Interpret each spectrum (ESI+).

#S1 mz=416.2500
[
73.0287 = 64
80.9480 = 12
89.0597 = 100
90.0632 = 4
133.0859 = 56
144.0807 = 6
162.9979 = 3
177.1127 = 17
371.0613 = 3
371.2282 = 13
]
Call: Main product ions: 89.0597 C4H9O2+, 73.0287 C3H5O2+. Ion C17H38NO10+, likely [M+NH4]+ of C17H34O10; structure open. It comes off at 5.4 min.
Candidates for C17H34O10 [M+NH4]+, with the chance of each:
O=COCCOCCOCCOCCOCCOCCOCCOCCO (in silico), p=0.21
none of these, p=0.79

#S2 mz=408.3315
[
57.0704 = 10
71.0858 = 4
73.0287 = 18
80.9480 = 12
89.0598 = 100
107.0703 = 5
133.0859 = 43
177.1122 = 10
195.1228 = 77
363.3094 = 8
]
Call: Fragment formulas: 363.3094 C20H43O5+, 195.1228 C8H19O5+, 107.0703 C4H11O3+, 73.0287 C3H5O2+, 71.0858 C5H11+, 57.0704 C4H9+. Tentatively 2-[2-[2-(2-dodecoxyethoxy)ethoxy]ethoxy]ethyl formate, CCCCCCCCCCCCOCCOCCOCCOCCOC=O or a related isomer (C21H42O6, [M+NH4]+). It comes off at 5.4 min.
Candidates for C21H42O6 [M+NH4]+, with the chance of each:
2-[2-[2-(2-dodecoxyethoxy)ethoxy]ethoxy]ethyl formate, CCCCCCCCCCCCOCCOCCOCCOCCOC=O, p=0.70
none of these, p=0.30

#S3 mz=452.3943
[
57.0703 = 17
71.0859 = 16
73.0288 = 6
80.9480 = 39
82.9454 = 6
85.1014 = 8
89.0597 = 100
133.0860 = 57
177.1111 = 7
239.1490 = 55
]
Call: [M+NH4]+ of C24H50O6; probably CCCCCCCCCCCCCCOCCOCCOCCOCCOCCO or a near isomer. Likely class: Organooxygen compounds. It comes off at 5.4 min.
Candidates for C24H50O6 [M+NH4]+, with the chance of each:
CCCCCCCCCCCCCCOCCOCCOCCOCCOCCO, p=0.72
none of these, p=0.28

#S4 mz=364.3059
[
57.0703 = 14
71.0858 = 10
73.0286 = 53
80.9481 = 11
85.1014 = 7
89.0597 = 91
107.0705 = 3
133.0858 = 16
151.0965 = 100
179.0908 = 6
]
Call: Main product ions: 179.0908 C7H15O5+, 151.0965 C6H15O4+, 85.1014 C6H13+, 73.0286 C3H5O2+, 71.0858 C5H11+, 57.0703 C4H9+. [M+NH4]+ of C19H38O5; probably 2-[2-(2-dodecoxyethoxy)ethoxy]ethyl formate, CCCCCCCCCCCCOCCOCCOCCOC=O or a near isomer. Likely class: Carboxylic acids and derivatives. It comes off at 5.4 min.
Candidates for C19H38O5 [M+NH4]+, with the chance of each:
2-[2-(2-dodecoxyethoxy)ethoxy]ethyl formate, CCCCCCCCCCCCOCCOCCOCCOC=O, p=0.72
none of these, p=0.28

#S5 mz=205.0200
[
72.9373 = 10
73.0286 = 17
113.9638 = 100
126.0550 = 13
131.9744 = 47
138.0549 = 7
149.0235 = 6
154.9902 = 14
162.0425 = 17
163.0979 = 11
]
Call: Reads as inorganic or metal-containing ion. It comes off at 5.4 min.

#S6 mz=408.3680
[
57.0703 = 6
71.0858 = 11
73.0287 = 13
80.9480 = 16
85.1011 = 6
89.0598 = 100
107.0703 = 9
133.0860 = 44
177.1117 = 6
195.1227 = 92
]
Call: Tentatively 2-[2-[2-(2-tetradecoxyethoxy)ethoxy]ethoxy]ethanol, CCCCCCCCCCCCCCOCCOCCOCCOCCO or a related isomer (C22H46O5, [M+NH4]+). Likely class: Organooxygen compounds. It comes off at 5.4 min.
Candidates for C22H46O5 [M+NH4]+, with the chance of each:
2-[2-[2-(2-tetradecoxyethoxy)ethoxy]ethoxy]ethanol, CCCCCCCCCCCCCCOCCOCCOCCOCCO, p=0.62
none of these, p=0.38

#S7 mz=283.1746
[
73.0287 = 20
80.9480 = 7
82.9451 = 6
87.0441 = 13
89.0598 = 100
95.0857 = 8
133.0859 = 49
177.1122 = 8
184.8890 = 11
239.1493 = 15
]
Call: Fragment formulas: 239.1493 C10H23O6+, 133.0859 C6H13O3+, 95.0857 C7H11+, 89.0598 C4H9O2+, 87.0441 C4H7O2+, 73.0287 C3H5O2+. [M+H]+ of C12H26O7, probably Hexaethylene glycol, OCCOCCOCCOCCOCCOCCO. Likely class: Organooxygen compounds. It comes off at 5.4 min.
Candidates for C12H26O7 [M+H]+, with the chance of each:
Hexaethylene glycol, OCCOCCOCCOCCOCCOCCO, p=0.86
none of these, p=0.14

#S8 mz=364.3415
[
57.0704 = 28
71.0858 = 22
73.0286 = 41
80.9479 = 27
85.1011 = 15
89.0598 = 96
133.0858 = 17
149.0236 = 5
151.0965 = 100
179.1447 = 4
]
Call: Assigned ions: 151.0965 C6H15O4+, 73.0286 C3H5O2+, 57.0704 C4H9+. [M+NH4]+ of C20H42O4; probably 2-[2-(2-tetradecoxyethoxy)ethoxy]ethanol, CCCCCCCCCCCCCCOCCOCCOCCO or a near isomer. It comes off at 5.4 min.
Candidates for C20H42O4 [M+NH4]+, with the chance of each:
2-[2-(2-tetradecoxyethoxy)ethoxy]ethanol, CCCCCCCCCCCCCCOCCOCCOCCO, p=0.70
none of these, p=0.30

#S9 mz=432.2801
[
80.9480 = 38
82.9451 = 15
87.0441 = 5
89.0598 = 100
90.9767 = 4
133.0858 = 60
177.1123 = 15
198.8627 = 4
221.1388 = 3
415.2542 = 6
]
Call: [M+NH4]+ of C18H38O10, probably Nonaethylene glycol, OCCOCCOCCOCCOCCOCCOCCOCCOCCO. Likely class: Organooxygen compounds. It comes off at 5.4 min.
Candidates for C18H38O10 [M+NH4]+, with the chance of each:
Nonaethylene glycol, OCCOCCOCCOCCOCCOCCOCCOCCOCCO, p=0.84
none of these, p=0.16

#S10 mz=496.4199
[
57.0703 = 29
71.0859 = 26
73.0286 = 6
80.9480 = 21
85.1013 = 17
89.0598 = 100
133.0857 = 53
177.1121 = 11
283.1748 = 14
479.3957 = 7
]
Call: Tentatively 3,6,9,12,15,18-Hexaoxadotriacontan-1-ol, CCCCCCCCCCCCCCOCCOCCOCCOCCOCCOCCO or a related isomer (C26H54O7, [M+NH4]+). Likely class: Organooxygen compounds. It comes off at 5.4 min.
Candidates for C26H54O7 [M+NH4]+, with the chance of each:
3,6,9,12,15,18-Hexaoxadotriacontan-1-ol, CCCCCCCCCCCCCCOCCOCCOCCOCCOCCOCCO, p=0.58
none of these, p=0.42

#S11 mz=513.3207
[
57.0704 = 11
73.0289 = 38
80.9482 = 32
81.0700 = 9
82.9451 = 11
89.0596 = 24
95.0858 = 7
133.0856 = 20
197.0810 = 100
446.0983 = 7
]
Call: Tentative composition C31H45O6+. It comes off at 5.5 min.

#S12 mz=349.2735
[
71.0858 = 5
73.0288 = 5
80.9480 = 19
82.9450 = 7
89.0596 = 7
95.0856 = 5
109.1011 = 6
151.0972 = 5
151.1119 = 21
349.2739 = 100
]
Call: Tentative composition C22H37O3+. It comes off at 5.5 min.
Candidates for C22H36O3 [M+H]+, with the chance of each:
C=CCCC=C(C)CC(C)C=CC=CCC1CC(O)C(C)C(C)(O)O1, p=0.11
CCC(C)(C)C(C)(C=C(C)C)C(=O)OC12CC3CC(CC(O)(C3)C1)C2, p=0.05
13-(5-pentylfuran-2-yl)tridec-8-enoic acid, CCCCCc1ccc(CCCCC=CCCCCCCC(=O)O)o1, p=0.04
none of these, p=0.80

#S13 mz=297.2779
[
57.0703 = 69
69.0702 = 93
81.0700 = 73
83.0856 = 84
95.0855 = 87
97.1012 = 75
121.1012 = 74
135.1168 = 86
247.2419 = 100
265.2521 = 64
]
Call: Fragments: 247.2419 C18H31+, 135.1168 C10H15+, 97.1012 C7H13+, 95.0855 C7H11+, 83.0856 C6H11+, 69.0702 C5H9+. A weak lead: FA 18:1 methyl ester, C19H36O2, [M+H]+. It comes off at 5.5 min.

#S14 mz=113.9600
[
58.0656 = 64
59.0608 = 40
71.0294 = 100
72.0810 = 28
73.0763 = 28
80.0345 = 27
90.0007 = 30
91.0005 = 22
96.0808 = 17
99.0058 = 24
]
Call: No confident match or formula. It comes off at 5.5 min.

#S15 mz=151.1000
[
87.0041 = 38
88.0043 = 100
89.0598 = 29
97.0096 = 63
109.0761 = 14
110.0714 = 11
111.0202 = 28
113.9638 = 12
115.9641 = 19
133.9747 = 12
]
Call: No annotation. It comes off at 5.5 min.

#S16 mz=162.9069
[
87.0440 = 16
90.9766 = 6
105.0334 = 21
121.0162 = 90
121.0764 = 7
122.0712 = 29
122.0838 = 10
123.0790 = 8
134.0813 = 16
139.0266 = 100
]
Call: Unknown. It comes off at 5.5 min.

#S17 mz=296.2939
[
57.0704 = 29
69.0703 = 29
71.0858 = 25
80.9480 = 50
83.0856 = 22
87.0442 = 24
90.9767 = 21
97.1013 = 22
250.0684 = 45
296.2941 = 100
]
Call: Tentative composition C19H38NO+. A better scan would help confirm this. It comes off at 5.5 min.

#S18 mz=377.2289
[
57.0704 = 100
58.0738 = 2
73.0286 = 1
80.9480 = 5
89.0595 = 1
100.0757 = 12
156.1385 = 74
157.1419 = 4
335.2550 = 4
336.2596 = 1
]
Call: Tentative composition C20H34NaO5+. This ion alone may not settle the call. It comes off at 5.5 min.

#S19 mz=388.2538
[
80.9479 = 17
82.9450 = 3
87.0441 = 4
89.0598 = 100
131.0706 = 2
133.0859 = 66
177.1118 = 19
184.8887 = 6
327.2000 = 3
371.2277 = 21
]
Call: [M+NH4]+ of C16H34O9, probably Octaethylene glycol, OCCOCCOCCOCCOCCOCCOCCOCCO. Likely class: Organooxygen compounds. It comes off at 5.6 min.
Candidates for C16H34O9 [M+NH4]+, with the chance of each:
Octaethylene glycol, OCCOCCOCCOCCOCCOCCOCCOCCO, p=0.89
none of these, p=0.11

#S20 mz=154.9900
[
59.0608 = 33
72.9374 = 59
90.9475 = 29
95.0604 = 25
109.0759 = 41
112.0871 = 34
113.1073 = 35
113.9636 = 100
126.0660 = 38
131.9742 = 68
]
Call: Reads as iron adduct ion (FeC4H7N2O+). It comes off at 5.6 min.

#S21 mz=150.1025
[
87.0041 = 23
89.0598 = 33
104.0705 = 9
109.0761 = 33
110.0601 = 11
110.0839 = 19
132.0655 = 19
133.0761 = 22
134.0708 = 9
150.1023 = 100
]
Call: Ion formula C8H12N3+; adduct and structure open. It comes off at 5.6 min.

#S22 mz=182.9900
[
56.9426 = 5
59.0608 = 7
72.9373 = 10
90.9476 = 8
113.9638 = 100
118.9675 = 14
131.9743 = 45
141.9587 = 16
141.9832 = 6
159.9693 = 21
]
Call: Reads as inorganic or metal-containing ion. It comes off at 5.6 min.

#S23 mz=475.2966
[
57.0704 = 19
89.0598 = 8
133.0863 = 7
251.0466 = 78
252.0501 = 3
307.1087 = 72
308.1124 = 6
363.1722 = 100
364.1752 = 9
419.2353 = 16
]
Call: Main product ions: 419.2353 C24H36O4P+, 363.1722 C20H28O4P+, 307.1087 C16H20O4P+, 251.0466 C12H12O4P+, 57.0704 C4H9+. Ion C28H44O4P+, likely [M+H]+ of C28H43O4P; structure open. It comes off at 5.6 min.
Candidates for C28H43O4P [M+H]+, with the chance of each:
bis(2,4-ditert-butylphenyl) hydrogen phosphate, CC(C)(C)c1ccc(OP(=O)(O)Oc2ccc(C(C)(C)C)cc2C(C)(C)C)c(C(C)(C)C)c1, p=0.30
bis(2,6-ditert-butylphenyl) hydrogen phosphate, CC(C)(C)c1cccc(C(C)(C)C)c1OP(=O)(O)Oc1c(C(C)(C)C)cccc1C(C)(C)C, p=0.07
CC(C)(C)CC(C)(C)c1ccc(OP(=O)(O)Oc2ccc(C(C)(C)CC(C)(C)C)cc2)cc1, p=0.04
bis(3,5-ditert-butylphenyl) hydrogen phosphate, CC(C)(C)c1cc(OP(=O)(O)Oc2cc(C(C)(C)C)cc(C(C)(C)C)c2)cc(C(C)(C)C)c1, p=0.03
none of these, p=0.56

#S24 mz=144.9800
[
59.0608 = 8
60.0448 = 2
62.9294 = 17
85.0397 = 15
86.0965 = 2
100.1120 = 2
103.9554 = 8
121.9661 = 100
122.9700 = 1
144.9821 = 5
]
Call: Reads as inorganic or metal-containing ion. A better scan would help confirm this. It comes off at 5.6 min.

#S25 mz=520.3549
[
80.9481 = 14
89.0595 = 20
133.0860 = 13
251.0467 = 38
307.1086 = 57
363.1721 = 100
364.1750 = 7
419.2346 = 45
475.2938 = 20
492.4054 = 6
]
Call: [M+NH4]+ of C30H47O4P; best candidate, uncertain: bis(2,4-ditert-butylphenyl) ethyl phosphate, CCOP(=O)(Oc1ccc(C(C)(C)C)cc1C(C)(C)C)Oc1ccc(C(C)(C)C)cc1C(C)(C)C. It comes off at 5.6 min.
Candidates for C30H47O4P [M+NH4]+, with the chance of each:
bis(2,4-ditert-butylphenyl) ethyl phosphate, CCOP(=O)(Oc1ccc(C(C)(C)C)cc1C(C)(C)C)Oc1ccc(C(C)(C)C)cc1C(C)(C)C, p=0.63
none of these, p=0.37

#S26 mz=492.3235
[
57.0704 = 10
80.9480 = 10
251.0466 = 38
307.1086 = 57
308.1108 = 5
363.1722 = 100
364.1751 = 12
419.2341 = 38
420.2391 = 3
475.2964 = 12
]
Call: [M+NH4]+ of C28H43O4P; best candidate, uncertain: bis(2,4-ditert-butylphenyl) hydrogen phosphate, CC(C)(C)c1ccc(OP(=O)(O)Oc2ccc(C(C)(C)C)cc2C(C)(C)C)c(C(C)(C)C)c1. Likely class: Organic phosphoric acids and derivatives. It comes off at 5.6 min.
Candidates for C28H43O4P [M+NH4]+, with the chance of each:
bis(2,4-ditert-butylphenyl) hydrogen phosphate, CC(C)(C)c1ccc(OP(=O)(O)Oc2ccc(C(C)(C)C)cc2C(C)(C)C)c(C(C)(C)C)c1, p=0.64
bis(2,6-ditert-butylphenyl) hydrogen phosphate, CC(C)(C)c1cccc(C(C)(C)C)c1OP(=O)(O)Oc1c(C(C)(C)C)cccc1C(C)(C)C, p=0.04
bis(3,5-ditert-butylphenyl) hydrogen phosphate, CC(C)(C)c1cc(OP(=O)(O)Oc2cc(C(C)(C)C)cc(C(C)(C)C)c2)cc(C(C)(C)C)c1, p=0.03
none of these, p=0.29

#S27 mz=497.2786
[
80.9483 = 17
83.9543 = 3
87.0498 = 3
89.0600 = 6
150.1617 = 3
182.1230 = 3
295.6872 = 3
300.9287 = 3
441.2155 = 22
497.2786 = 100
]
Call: Tentative composition C24H41N4O5S+. A better scan would help confirm this. It comes off at 5.6 min.

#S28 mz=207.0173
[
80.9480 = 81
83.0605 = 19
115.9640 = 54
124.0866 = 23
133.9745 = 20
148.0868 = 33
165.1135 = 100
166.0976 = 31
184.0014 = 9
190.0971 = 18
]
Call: Small ions: 83.0605 C4H7N2+. It comes off at 5.6 min.

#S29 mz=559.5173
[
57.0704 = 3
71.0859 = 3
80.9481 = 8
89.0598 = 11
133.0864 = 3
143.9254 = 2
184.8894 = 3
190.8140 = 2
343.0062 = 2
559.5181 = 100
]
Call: Ion formula C34H68N2NaO2+; adduct and structure open. This ion alone may not settle the call. It comes off at 5.6 min.

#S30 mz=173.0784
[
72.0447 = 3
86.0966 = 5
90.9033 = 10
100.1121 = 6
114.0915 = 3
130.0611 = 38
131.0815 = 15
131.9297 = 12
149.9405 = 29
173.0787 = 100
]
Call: Small ions: 131.0815 C5H11N2O2+. It comes off at 5.7 min.

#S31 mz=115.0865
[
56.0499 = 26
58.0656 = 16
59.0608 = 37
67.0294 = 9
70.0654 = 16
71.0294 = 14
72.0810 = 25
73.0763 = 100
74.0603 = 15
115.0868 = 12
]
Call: Main product ions: 73.0763 C3H9N2+, 72.0810 C4H10N+, 70.0654 C4H8N+, 59.0608 C2H7N2+, 58.0656 C3H8N+, 56.0499 C3H6N+. Ion C5H11N2O+, likely [M+H]+ of C5H10N2O; structure open. It comes off at 5.7 min.
Candidates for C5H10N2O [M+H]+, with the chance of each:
N-(1-aminopropylidene)acetamide, CCC(N)=NC(C)=O, p=0.06
N-ethanimidoyl-N-methylacetamide, CC(=N)N(C)C(C)=O, p=0.05
none of these, p=0.89

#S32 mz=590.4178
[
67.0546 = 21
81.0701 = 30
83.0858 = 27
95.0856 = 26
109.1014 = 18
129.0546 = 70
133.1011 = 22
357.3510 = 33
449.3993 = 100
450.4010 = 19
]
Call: Tentative composition C31H61NO7P+. Likely class: Glycerophospholipids. It comes off at 5.7 min.

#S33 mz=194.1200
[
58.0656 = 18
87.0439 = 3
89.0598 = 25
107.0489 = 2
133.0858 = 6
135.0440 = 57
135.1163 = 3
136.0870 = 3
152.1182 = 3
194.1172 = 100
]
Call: Fragment formulas: 135.0440 C8H7O2+, 87.0439 C4H7O2+, 58.0656 C3H8N+. Ion C11H16NO2+, likely [M+H]+ of C11H15NO2; structure open. It comes off at 5.7 min.

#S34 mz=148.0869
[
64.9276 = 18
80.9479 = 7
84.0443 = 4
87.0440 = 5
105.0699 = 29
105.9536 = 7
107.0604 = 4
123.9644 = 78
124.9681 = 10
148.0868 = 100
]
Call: Ion formula C8H10N3+; adduct and structure open. A better scan would help confirm this. It comes off at 5.7 min.

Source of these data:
Source given for the study: environmental samples
MS platform: Q Exactive
Preparation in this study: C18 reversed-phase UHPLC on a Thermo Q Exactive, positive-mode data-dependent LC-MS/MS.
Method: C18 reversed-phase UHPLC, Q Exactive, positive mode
Project: EMP 500 Metabolomics
Repository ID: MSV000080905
